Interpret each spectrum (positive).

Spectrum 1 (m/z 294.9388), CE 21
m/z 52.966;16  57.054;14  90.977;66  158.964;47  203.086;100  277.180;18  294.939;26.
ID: Likely salt cluster ion: C4O4F6Na3+. Confidence 0.96. Retention time: 40 s.

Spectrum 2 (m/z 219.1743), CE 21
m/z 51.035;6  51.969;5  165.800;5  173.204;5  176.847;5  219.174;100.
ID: Ion formula probably C15H23O+. A better scan would help confirm this. Retention time: 41 s.

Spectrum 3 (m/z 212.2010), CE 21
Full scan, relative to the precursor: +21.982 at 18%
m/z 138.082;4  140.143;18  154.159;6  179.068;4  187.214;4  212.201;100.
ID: Ion C13H26NO+, likely [M+H]+ of C13H25NO; structure open. Confidence 0.72. Retention time: 41 s.
Peaks: 212.201 = precursor; 154.159 = C10H20N+; 140.143 = C9H18N+

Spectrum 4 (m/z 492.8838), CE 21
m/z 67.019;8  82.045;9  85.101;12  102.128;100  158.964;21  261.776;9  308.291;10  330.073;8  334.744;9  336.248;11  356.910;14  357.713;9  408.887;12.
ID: No confident formula. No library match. The spectrum may be mixed. Retention time: 41 s.

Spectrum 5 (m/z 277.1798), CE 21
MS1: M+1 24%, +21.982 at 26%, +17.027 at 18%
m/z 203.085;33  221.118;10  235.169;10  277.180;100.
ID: Ion formula probably C17H25O3+. Retention time: 39 s.

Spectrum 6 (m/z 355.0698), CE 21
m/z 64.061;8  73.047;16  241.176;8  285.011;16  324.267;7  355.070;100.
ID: Reads as siloxane background ion. A better scan would help confirm this. Confidence 0.93. Retention time: 40 s.

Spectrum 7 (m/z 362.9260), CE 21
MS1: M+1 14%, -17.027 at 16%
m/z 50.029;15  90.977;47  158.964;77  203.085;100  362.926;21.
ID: Likely salt cluster ion: C5H5O10Na6+. Confidence 0.86. Retention time: 39 s.

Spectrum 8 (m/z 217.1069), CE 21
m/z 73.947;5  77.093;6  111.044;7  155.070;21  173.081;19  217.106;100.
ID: Ion formula probably C10H17O5+. This spectrum alone may not be enough to confirm it. Confidence 0.80. Retention time: 39 s.
Candidates, with the chance of each: 10% bis(2-hydroxyethyl) hexanedioate, O=C(CCCCC(=O)OCCO)OCCO as [M+H-H2O]+; 10% Lactone G (AA-DEG), O=C1CCCCC(=O)OCCOCCO1 as [M+H]+; 7% 6-[2-(2-hydroxyethoxy)ethoxy]-6-oxohexanoic acid, O=C(O)CCCCC(=O)OCCOCCO as [M+H-H2O]+; 73% other
Peaks: 217.106 = precursor; 173.081 = C8H13O4+; 155.070 = C8H11O3+; 111.044 = C6H7O2+

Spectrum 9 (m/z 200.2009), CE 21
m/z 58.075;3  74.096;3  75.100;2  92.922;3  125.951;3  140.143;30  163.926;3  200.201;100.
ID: Composition C12H26NO+; not identified further. A better scan would help confirm this. Confidence 0.98. Retention time: 41 s.
Peaks: 200.201 = precursor; 140.143 = C9H18N+; 74.096 = C4H12N+

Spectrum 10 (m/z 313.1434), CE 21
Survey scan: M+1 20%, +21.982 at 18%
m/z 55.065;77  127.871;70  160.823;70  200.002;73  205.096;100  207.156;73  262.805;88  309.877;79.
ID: Ion formula probably C19H21O4+. A better scan would help confirm this. Some main peaks are unassigned, so the spectrum may be mixed. Retention time: 39 s.

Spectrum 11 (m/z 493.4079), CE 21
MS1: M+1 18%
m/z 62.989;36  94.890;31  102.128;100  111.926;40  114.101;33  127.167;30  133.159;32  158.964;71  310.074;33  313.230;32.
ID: Ion formula probably C30H54NO4+. What was isolated is the M+1 isotope of that ion. Retention time: 38 s.

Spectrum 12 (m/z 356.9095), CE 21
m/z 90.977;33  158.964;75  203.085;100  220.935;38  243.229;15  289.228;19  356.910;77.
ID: Reads as inorganic or metal-containing ion. Confidence 0.80. Retention time: 40 s.

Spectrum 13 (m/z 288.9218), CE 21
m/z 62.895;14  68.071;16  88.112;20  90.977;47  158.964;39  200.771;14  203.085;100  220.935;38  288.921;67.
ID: Reads as inorganic or metal-containing ion. Confidence 0.80. Retention time: 41 s.

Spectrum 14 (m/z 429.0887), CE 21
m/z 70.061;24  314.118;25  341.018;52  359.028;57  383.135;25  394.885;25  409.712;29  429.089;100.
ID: Reads as siloxane background ion. A better scan would help confirm this. Confidence 0.93. The spectrum may be mixed. Retention time: 38 s.

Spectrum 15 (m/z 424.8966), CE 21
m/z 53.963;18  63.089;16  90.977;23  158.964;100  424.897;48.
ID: Reads as inorganic or metal-containing ion. Confidence 0.65. Retention time: 40 s.

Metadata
Organism or sample type: Homo sapiens; human cytomegalovirus
Acquired on: Thermo Orbitrap Exploris 240
Study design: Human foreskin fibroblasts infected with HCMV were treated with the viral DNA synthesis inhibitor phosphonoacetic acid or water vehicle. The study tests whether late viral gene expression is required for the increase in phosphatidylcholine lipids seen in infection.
This injection: dose: 100 ug/mL; method: positive mode, reversed phase C18; treatment: HCMV infection with phosphonoacetic acid; time: 72 hours post infection; strain: primary human foreskin fibroblasts (HFF); material: cultured primary fibroblast cells
Dataset: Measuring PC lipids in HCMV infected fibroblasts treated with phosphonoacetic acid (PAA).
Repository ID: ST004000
